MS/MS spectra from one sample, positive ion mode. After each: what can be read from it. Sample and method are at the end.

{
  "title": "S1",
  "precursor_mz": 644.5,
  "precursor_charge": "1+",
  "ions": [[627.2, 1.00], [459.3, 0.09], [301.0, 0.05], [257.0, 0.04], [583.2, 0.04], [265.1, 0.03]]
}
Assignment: Best ion formula, uncertain: C32H70NO11+. The call may need more than this one scan. Elutes at 98.7 min. Collision energy 35.

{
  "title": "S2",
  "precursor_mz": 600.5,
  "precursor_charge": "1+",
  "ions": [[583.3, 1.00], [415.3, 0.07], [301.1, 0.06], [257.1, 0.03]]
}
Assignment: Best ion formula, uncertain: C30H66NO10+. The call may need more than this one scan. Elutes at 99.0 min. Collision energy 35.

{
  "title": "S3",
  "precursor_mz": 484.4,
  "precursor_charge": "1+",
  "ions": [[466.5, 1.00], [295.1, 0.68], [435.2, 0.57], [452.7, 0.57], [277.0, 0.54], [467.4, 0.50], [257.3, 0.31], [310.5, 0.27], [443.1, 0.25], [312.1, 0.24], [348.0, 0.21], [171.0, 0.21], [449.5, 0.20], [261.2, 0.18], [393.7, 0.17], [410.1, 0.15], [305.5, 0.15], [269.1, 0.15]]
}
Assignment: Best ion formula, uncertain: C27H50NO6+. The call may need more than this one scan. Elutes at 97.6 min. Collision energy 35.

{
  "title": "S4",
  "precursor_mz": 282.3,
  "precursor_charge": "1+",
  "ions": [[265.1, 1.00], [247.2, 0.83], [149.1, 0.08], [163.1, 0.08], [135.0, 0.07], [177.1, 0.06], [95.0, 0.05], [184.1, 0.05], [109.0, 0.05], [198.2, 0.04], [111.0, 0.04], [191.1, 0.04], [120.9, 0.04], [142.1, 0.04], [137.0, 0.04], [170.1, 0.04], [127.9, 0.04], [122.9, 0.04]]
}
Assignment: Best ion formula, uncertain: C18H36NO+. The call may need more than this one scan. Elutes at 99.7 min. Collision energy 35.

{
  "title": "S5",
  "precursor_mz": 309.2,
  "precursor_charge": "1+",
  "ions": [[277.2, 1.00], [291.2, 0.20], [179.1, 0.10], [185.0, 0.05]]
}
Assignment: Best ion formula, uncertain: C19H33O3+. The call may need more than this one scan. Elutes at 100.9 min. Collision energy 35.

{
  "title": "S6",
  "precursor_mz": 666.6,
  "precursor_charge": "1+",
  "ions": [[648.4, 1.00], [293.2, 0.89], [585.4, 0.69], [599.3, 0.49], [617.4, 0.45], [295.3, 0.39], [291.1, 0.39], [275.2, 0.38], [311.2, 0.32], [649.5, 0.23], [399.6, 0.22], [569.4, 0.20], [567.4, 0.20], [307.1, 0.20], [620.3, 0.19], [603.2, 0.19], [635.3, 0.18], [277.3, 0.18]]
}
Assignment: Best ion formula, uncertain: C41H80NO5+. The call may need more than this one scan. Elutes at 100.8 min. Collision energy 35.

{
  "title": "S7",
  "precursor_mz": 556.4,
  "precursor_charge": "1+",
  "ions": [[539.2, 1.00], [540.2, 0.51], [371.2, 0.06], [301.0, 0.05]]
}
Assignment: Best ion formula, uncertain: C28H62NO9+. The call may need more than this one scan. Elutes at 99.7 min. Collision energy 35.

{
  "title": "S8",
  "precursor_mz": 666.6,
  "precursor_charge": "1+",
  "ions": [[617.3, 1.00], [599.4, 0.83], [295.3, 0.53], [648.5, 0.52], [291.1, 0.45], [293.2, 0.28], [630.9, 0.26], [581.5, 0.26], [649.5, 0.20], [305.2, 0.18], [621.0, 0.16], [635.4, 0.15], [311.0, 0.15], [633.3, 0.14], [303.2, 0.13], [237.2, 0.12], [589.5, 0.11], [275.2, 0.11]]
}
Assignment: Best ion formula, uncertain: C41H80NO5+. The call may need more than this one scan. Elutes at 101.3 min. Collision energy 35.

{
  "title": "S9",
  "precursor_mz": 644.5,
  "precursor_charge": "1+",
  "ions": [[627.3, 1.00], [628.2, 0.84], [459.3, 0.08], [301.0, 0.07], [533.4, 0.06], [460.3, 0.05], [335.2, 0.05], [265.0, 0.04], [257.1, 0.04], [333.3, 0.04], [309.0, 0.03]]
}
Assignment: Best ion formula, uncertain: C32H70NO11+. The call may need more than this one scan. Elutes at 98.8 min. Collision energy 35.

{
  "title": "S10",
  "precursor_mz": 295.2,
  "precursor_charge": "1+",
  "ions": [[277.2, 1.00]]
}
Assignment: Best ion formula, uncertain: C18H31O3+. The call may need more than this one scan. Elutes at 98.4 min. Collision energy 35.

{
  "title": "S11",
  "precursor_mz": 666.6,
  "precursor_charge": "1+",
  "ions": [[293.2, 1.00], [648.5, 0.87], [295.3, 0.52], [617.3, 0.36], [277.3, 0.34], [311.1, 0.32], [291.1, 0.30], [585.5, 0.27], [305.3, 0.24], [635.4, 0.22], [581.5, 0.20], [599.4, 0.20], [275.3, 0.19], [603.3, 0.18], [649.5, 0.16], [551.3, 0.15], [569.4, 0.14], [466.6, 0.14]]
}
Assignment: Best ion formula, uncertain: C41H80NO5+. The call may need more than this one scan. Elutes at 100.9 min. Collision energy 35.

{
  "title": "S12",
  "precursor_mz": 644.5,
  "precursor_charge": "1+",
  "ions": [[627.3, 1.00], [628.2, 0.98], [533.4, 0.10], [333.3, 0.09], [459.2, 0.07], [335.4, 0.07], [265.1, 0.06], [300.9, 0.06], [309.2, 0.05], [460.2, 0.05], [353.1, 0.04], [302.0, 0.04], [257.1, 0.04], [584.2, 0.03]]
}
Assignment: Best ion formula, uncertain: C32H70NO11+. The call may need more than this one scan. Elutes at 98.7 min. Collision energy 35.

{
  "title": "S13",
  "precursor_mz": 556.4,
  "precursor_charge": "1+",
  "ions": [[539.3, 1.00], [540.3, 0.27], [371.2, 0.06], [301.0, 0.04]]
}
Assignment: Best ion formula, uncertain: C28H62NO9+. The call may need more than this one scan. Elutes at 99.7 min. Collision energy 35.

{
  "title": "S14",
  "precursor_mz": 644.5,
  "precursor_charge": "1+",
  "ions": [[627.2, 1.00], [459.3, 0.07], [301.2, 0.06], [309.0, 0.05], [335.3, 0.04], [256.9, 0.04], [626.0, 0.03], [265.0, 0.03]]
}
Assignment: Best ion formula, uncertain: C32H70NO11+. The call may need more than this one scan. Elutes at 98.6 min. Collision energy 35.

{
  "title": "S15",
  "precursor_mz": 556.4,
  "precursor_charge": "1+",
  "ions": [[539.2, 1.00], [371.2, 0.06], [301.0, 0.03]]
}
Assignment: Best ion formula, uncertain: C28H62NO9+. The call may need more than this one scan. Elutes at 99.5 min. Collision energy 35.

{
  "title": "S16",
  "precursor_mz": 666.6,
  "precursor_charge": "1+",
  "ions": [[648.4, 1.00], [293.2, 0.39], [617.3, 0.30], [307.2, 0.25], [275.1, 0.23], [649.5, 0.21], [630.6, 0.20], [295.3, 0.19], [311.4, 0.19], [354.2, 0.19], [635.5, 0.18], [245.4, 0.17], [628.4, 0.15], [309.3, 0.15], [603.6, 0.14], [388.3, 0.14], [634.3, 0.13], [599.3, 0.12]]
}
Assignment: Best ion formula, uncertain: C41H80NO5+. The call may need more than this one scan. Elutes at 100.5 min. Collision energy 35.

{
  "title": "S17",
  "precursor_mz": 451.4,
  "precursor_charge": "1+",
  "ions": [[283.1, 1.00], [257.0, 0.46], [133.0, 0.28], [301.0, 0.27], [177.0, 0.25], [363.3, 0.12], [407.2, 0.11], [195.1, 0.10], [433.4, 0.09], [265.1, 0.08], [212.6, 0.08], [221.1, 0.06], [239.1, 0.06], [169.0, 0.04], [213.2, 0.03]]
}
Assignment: Best ion formula, uncertain: C24H51O7+. The call may need more than this one scan. Elutes at 100.3 min. Collision energy 35.

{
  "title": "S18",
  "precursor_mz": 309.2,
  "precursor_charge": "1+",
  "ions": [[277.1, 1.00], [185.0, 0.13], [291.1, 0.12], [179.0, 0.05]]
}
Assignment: Best ion formula, uncertain: C19H33O3+. The call may need more than this one scan. Elutes at 101.0 min. Collision energy 35.

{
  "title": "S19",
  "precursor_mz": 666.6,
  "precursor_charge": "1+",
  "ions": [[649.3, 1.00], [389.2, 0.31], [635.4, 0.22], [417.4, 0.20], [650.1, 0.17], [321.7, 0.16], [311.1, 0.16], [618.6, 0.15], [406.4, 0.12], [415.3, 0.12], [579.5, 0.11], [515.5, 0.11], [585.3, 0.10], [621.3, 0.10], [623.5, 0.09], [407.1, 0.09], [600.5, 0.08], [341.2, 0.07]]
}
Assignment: Best ion formula, uncertain: C41H80NO5+. The call may need more than this one scan. Elutes at 100.4 min. Collision energy 35.

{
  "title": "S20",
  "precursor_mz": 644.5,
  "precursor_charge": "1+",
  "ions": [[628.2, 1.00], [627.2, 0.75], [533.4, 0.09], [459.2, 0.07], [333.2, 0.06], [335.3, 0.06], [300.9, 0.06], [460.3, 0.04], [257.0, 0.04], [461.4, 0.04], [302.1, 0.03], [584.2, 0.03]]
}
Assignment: Best ion formula, uncertain: C32H70NO11+. The call may need more than this one scan. Elutes at 98.8 min. Collision energy 35.

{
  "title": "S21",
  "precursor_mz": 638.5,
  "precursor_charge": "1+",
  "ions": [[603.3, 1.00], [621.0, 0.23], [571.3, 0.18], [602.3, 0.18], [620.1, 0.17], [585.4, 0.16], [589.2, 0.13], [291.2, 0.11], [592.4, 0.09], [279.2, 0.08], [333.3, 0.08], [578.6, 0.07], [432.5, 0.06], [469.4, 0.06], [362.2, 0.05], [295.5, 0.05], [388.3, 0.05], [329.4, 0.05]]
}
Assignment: Best ion formula, uncertain: C36H64NO8+. The call may need more than this one scan. Elutes at 97.9 min. Collision energy 35.

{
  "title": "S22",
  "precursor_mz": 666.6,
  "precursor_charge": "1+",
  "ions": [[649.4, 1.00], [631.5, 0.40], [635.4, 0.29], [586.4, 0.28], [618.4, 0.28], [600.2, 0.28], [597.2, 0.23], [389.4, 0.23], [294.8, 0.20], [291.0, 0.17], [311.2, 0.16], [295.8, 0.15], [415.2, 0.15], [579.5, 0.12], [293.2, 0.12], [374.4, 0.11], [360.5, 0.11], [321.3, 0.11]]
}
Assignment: Best ion formula, uncertain: C41H80NO5+. The call may need more than this one scan. Elutes at 101.2 min. Collision energy 35.

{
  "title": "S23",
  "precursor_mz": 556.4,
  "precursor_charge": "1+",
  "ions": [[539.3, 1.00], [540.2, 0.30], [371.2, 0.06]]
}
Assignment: Best ion formula, uncertain: C28H62NO9+. The call may need more than this one scan. Elutes at 99.6 min. Collision energy 35.

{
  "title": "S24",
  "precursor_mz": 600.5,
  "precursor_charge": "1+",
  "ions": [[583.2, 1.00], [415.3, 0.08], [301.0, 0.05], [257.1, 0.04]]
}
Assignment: Best ion formula, uncertain: C30H66NO10+. The call may need more than this one scan. Elutes at 99.5 min. Collision energy 35.

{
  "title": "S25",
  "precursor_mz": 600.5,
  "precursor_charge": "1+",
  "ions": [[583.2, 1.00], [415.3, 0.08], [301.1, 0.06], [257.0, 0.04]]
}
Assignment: Best ion formula, uncertain: C30H66NO10+. The call may need more than this one scan. Elutes at 99.0 min. Collision energy 35.

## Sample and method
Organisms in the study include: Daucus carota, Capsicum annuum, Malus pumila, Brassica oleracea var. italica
MS platform: LTQ-FT (Thermo Fisher Scientific)
Run details: tissue: fruit; organism: Solanum melongena; isolate: KDRI2022_SE62_KP006
Project: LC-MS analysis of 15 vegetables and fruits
